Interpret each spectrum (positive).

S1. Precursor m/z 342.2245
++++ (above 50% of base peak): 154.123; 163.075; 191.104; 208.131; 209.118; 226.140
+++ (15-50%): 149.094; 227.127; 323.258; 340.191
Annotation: Best ion formula, uncertain: C18H32NO5+. This scan alone may not settle the call. Eluted at 280 s.

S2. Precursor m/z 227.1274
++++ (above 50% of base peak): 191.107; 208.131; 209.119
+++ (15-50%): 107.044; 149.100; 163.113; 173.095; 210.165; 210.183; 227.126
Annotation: Ion formula C12H19O4+; adduct and structure open. Eluted at 280 s.

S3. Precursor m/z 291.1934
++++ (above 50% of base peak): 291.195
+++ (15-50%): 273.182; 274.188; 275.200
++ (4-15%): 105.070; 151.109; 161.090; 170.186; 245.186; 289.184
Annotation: Ion formula C18H27O3+; adduct and structure open. This scan alone may not settle the call. Eluted at 279 s.

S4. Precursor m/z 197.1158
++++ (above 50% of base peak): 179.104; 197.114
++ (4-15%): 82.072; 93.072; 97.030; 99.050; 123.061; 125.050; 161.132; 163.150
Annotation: No confident formula. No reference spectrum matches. Eluted at 265 s.

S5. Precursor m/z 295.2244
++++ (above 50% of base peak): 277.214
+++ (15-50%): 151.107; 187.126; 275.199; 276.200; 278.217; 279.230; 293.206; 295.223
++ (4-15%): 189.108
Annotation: Ion formula C18H31O3+; adduct and structure open. Eluted at 285 s.

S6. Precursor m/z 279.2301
++++ (above 50% of base peak): 279.230 [C18H31O2+ precursor]
+++ (15-50%): 277.219
++ (4-15%): 93.070 [C7H9+]; 95.087 [C7H11+]; 109.101 [C8H13+]; 113.096 [C7H13O+]; 135.118 [C10H15+]; 149.129; 223.155; 261.218
Annotation: Ion formula C18H31O2+; adduct and structure open. Eluted at 292 s.

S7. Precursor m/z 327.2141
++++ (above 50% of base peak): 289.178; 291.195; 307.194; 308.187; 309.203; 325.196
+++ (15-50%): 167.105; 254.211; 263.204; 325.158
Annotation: Best ion formula, uncertain: C18H31O5+. This scan alone may not settle the call. Eluted at 283 s.

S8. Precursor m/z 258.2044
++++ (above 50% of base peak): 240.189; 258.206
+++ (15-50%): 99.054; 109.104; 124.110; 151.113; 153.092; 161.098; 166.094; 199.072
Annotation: Best ion formula, uncertain: C14H28NO3+. This scan alone may not settle the call. Some main peaks are unassigned, so the spectrum may be mixed. Eluted at 288 s.

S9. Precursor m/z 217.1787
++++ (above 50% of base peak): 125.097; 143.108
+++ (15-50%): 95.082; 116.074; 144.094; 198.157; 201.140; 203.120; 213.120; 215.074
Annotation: Best ion formula, uncertain: C12H25O3+. This scan alone may not settle the call. Some main peaks are unassigned, so the spectrum may be mixed. Eluted at 296 s.

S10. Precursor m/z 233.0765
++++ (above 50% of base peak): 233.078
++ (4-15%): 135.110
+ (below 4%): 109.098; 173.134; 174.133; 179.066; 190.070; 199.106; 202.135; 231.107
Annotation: Best ion formula, uncertain: C11H14NaO4+. Another ion of the same compound would help confirm this. Eluted at 295 s.

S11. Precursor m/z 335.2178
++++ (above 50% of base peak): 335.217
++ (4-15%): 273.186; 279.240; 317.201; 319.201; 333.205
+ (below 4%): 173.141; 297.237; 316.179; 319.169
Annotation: Best ion formula, uncertain: C18H32NaO4+. Another ion of the same compound would help confirm this. Eluted at 281 s.

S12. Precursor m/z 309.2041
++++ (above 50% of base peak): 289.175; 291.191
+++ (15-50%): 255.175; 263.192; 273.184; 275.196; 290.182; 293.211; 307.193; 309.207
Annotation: Best ion formula, uncertain: C18H29O4+. Eluted at 287 s.

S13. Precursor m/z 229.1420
++++ (above 50% of base peak): 193.123 [C12H17O2+]; 211.132 [C12H19O3+]
+++ (15-50%): 212.119; 212.139; 213.143; 229.141 [C12H21O4+ precursor]
++ (4-15%): 141.093; 149.060 [C9H9O2+]; 175.110; 212.168
Annotation: Best ion formula, uncertain: C12H21O4+. Eluted at 264 s.

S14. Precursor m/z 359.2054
++++ (above 50% of base peak): 189.111 [C9H17O4+]; 341.197 [C18H29O6+]; 359.205 [C18H31O7+ precursor]
+++ (15-50%): 125.095 [C8H13O+]; 163.073; 171.101 [C9H15O3+]; 197.118 [C11H17O3+]
++ (4-15%): 99.079 [C6H11O+]; 107.082; 342.197
Annotation: Best ion formula, uncertain: C18H31O7+. Eluted at 298 s.
Structure candidates for C18H30O7 [M+H]+, most likely first: CC(C)CC(CCC(=O)O)C(=O)OC(=O)C(CCC(=O)O)CC(C)C, p=13%; CC(C)C(CC(=O)O)C(C)C(=O)OC(=O)C(C)C(CC(=O)O)C(C)C, p=10%; CC(C)CC(CC(=O)O)CC(=O)OC(=O)CC(CC(=O)O)CC(C)C, p=7%; CC(C)CC(CCC(=O)OC(=O)CCC(CC(C)C)C(=O)O)C(=O)O, p=6%; CC(CCC(=O)O)C(C)(C)C(=O)OC(=O)C(C)(C)C(C)CCC(=O)O, p=6%; something else, p=58%

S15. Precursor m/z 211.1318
++++ (above 50% of base peak): 105.035 [C7H5O+]; 149.059 [C9H9O2+]
+++ (15-50%): 193.115; 194.120
++ (4-15%): 106.040; 112.037; 115.078; 133.089; 157.101 [C12H13+]; 175.103
Annotation: Best ion formula, uncertain: C12H19O3+. This scan alone may not settle the call. Eluted at 302 s.

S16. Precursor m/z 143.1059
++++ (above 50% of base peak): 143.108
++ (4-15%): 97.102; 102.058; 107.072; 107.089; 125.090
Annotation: Ion C8H15O2+, likely [M+H]+ of C8H14O2; structure open. Eluted at 267 s.

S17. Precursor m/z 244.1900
++++ (above 50% of base peak): 170.117 [C9H16NO2+]
+++ (15-50%): 244.190 [C13H26NO3+ precursor]
++ (4-15%): 107.088; 142.122 [C8H16NO+]; 143.107 [C8H15O2+]; 153.092; 171.118; 181.140; 181.164; 189.106
Annotation: Ion C13H26NO3+, likely [M+H]+ of C13H25NO3; structure open. Eluted at 271 s.

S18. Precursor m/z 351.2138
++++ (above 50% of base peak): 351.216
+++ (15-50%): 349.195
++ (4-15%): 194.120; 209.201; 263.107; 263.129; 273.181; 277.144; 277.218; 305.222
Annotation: Best ion formula, uncertain: C20H31O5+. This scan alone may not settle the call. Eluted at 294 s.

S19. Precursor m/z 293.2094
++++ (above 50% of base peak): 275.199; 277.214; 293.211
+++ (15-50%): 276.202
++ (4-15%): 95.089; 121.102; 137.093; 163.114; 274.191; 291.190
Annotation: Best ion formula, uncertain: C18H29O3+. Eluted at 272 s.

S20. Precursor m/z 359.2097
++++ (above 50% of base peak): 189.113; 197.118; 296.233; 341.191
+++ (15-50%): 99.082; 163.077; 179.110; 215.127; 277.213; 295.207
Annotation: By mass alone: 99.082 C6H11O+. No confident formula. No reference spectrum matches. Eluted at 296 s.

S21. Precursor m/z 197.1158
++++ (above 50% of base peak): 197.116 [C11H17O3+ precursor]
+++ (15-50%): 179.106 [C11H15O2+]
++ (4-15%): 91.054 [C7H7+]; 105.066; 133.103 [C10H13+]; 161.094; 179.076
+ (below 4%): 117.077; 135.078; 143.089
Annotation: Ion C11H17O3+, likely [M+H]+ of C11H16O3; structure open. Eluted at 291 s.
Structure candidates for C11H16O3 [M+H]+, most likely first: Loliolide, CC1(C)CC(O)CC2(C)OC(=O)C=C12, p=17%; 3-propyl-4,5,6,7-tetrahydro-1-benzofuran-5,6-diol, CCCc1coc2c1CC(O)C(O)C2, p=3%; something else, p=80%

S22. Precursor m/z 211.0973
++++ (above 50% of base peak): 149.061 [C9H9O2+]
+++ (15-50%): 105.034 [C7H5O+]
++ (4-15%): 95.054; 97.002; 97.098; 156.106; 165.129; 167.104; 193.109; 194.115
Annotation: Best ion formula, uncertain: C11H15O4+. Eluted at 298 s.
Structure candidates for C11H14O4 [M+H]+, most likely first: 2-(2-Hydroxyethoxy)ethyl benzoate, O=C(OCCOCCO)c1ccccc1, p=45%; 2-(methoxymethoxy)ethyl benzoate, COCOCCOC(=O)c1ccccc1, p=5%; something else, p=50%

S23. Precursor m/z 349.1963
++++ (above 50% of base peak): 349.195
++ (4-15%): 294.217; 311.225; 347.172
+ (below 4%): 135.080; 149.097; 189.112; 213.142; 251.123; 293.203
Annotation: Best ion formula, uncertain: C18H30NaO5+. Another ion of the same compound would help confirm this. Eluted at 261 s.

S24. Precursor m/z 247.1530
++++ (above 50% of base peak): 89.023 [C3H5O3+]
+++ (15-50%): 117.019 [C4H5O4+]; 145.084 [C7H13O3+]; 148.078; 173.082 [C8H13O4+]; 191.092 [C8H15O5+]
++ (4-15%): 91.041; 99.044 [C5H7O2+]; 188.070; 192.103
Annotation: Ion C12H23O5+, likely [M+H]+ of C12H22O5; structure open. This scan alone may not settle the call. Eluted at 291 s.
Structure candidates for C12H22O5 [M+H]+, most likely first: dibutyl (s)-malate, CCCCOC(=O)CC(O)C(=O)OCCCC, p=17%; butyl 2-(2-butoxy-2-oxoethoxy)acetate, CCCCOC(=O)COCC(=O)OCCCC, p=5%; something else, p=78%

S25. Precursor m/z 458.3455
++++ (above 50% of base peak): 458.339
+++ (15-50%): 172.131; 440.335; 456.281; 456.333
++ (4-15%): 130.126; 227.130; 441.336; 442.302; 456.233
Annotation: Neutral losses: H2O to 440.335. No confident formula. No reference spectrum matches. Eluted at 270 s.

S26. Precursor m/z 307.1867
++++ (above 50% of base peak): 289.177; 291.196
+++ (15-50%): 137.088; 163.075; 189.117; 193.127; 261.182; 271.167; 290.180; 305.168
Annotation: Best ion formula, uncertain: C18H27O4+. This scan alone may not settle the call. Eluted at 298 s.

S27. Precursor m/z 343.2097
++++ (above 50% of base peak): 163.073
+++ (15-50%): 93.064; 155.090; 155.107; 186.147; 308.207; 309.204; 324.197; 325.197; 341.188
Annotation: Best ion formula, uncertain: C18H31O6+. This scan alone may not settle the call. Some main peaks are unassigned, so the spectrum may be mixed. Eluted at 270 s.

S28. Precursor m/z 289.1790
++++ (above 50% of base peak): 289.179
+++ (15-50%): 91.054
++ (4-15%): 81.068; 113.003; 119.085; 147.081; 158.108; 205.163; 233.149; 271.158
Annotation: Best ion formula, uncertain: C18H25O3+. Eluted at 283 s.

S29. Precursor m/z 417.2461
++++ (above 50% of base peak): 229.142 [C12H21O4+]
+++ (15-50%): 399.239 [C21H35O7+]
++ (4-15%): 101.025 [C4H5O3+]; 125.095 [C8H13O+]; 173.117 [C9H17O3+]; 211.134 [C12H19O3+]; 230.147; 400.234; 401.248; 415.274
Annotation: Best ion formula, uncertain: C21H37O8+. Eluted at 298 s.

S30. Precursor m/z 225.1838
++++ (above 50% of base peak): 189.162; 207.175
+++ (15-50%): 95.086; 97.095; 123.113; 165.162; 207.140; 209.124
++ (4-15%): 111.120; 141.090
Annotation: Ion formula C14H25O2+; adduct and structure open. Eluted at 286 s.

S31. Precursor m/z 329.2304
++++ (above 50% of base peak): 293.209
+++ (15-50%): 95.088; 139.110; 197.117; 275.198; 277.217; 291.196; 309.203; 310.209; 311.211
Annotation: Best ion formula, uncertain: C18H33O5+. Another ion of the same compound would help confirm this. Eluted at 280 s.

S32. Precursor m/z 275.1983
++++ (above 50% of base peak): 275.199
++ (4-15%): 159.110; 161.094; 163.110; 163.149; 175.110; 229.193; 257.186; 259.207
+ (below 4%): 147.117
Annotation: Best ion formula, uncertain: C18H27O2+. Eluted at 297 s.

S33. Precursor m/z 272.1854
++++ (above 50% of base peak): 236.163 [C14H22NO2+]; 254.174 [C14H24NO3+]
+++ (15-50%): 175.090; 212.240; 252.196; 253.179; 254.204; 255.185; 272.189 [C14H26NO4+ precursor]
++ (4-15%): 161.106
Annotation: Ion C14H26NO4+, likely [M+H]+ of C14H25NO4; structure open. Eluted at 271 s.

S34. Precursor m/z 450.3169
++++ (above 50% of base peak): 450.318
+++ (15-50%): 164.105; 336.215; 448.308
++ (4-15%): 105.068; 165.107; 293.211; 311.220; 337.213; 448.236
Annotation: Tentative formulas, best first: C26H44NO5+ 0.52. Assuming C26H44NO5+: fragments: 337.213 C23H29O2+, 336.215 C19H30NO4+, 311.220 C18H31O4+, 293.211 C18H29O3+, 164.105 C10H14NO+, 105.068 C8H9+. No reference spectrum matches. Eluted at 268 s.

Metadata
Organism: Homo sapiens
MS platform: maXis
Preparation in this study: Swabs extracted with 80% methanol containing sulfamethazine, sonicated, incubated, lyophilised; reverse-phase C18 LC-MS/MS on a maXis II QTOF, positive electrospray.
This injection: treatment: decomposition of donor body outdoors; method: reverse phase C18, positive ESI, maXis II; material: skin swab; clinical group: deceased; extract: 80% methanol
Study: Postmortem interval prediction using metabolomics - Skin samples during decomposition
